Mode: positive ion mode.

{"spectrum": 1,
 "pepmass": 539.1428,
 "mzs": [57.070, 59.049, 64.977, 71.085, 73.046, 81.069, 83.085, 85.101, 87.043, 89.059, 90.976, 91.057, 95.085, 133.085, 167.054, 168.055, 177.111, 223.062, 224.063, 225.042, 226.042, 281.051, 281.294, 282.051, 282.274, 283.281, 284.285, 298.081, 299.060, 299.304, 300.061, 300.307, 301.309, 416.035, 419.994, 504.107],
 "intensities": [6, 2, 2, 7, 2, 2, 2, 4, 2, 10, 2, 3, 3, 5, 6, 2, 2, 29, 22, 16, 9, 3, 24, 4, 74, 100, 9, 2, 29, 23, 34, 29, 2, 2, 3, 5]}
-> Low-mass fragments fit 133.085 C6H13O3+, 89.059 C4H9O2+, 71.085 C5H11+, 57.070 C4H9+. No confident formula. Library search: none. RT = 719 s

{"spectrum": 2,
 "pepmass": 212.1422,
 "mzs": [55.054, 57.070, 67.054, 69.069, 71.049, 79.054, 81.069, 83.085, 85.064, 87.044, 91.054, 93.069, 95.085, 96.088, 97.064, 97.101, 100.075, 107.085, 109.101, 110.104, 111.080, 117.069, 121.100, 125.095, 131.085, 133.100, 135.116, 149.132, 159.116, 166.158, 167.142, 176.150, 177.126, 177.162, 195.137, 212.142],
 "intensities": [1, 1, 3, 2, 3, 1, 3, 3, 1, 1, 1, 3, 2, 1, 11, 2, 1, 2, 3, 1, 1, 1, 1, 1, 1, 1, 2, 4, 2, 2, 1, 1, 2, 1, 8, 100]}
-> Low-mass fragments fit 159.116 C12H15+, 133.100 C10H13+, 131.085 C10H11+, 121.100 C9H13+, 117.069 C9H9+, 109.101 C8H13+, 107.085 C8H11+, 97.101 C7H13+, 95.085 C7H11+, 93.069 C7H9+, 91.054 C7H7+, 83.085 C6H11+, 81.069 C6H9+, 79.054 C6H7+, 69.069 C5H9+, 67.054 C5H7+, 57.070 C4H9+, 55.054 C4H7+. No confident formula. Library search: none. RT = 721 s

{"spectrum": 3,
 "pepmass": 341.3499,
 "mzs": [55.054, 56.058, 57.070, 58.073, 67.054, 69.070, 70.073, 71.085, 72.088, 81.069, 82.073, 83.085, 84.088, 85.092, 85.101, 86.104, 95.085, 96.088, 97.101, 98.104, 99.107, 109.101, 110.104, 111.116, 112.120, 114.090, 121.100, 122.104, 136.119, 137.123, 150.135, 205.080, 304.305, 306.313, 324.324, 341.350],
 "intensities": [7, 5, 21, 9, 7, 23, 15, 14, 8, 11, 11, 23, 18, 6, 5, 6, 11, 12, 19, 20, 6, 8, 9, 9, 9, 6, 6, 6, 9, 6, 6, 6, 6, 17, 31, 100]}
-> Mass differences fit NH3 to 324.324, H2O + NH3 to 306.313. Low-mass fragments fit 121.100 C9H13+, 114.090 C6H12NO+, 111.116 C8H15+, 109.101 C8H13+, 97.101 C7H13+, 95.085 C7H11+, 85.101 C6H13+, 83.085 C6H11+, 81.069 C6H9+, 71.085 C5H11+, 69.070 C5H9+, 67.054 C5H7+, 57.070 C4H9+, 55.054 C4H7+. Candidate ion formulas, none certain: C21H45N2O+ (59% of fragment height). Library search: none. RT = 738 s

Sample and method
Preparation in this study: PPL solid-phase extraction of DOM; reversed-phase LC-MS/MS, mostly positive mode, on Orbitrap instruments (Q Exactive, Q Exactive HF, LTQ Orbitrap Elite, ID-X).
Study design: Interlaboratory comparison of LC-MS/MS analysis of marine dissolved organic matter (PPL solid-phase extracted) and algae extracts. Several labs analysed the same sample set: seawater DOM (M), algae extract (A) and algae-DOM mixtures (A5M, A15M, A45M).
Run details: run type: pooled QC; method: laboratory 30
Study: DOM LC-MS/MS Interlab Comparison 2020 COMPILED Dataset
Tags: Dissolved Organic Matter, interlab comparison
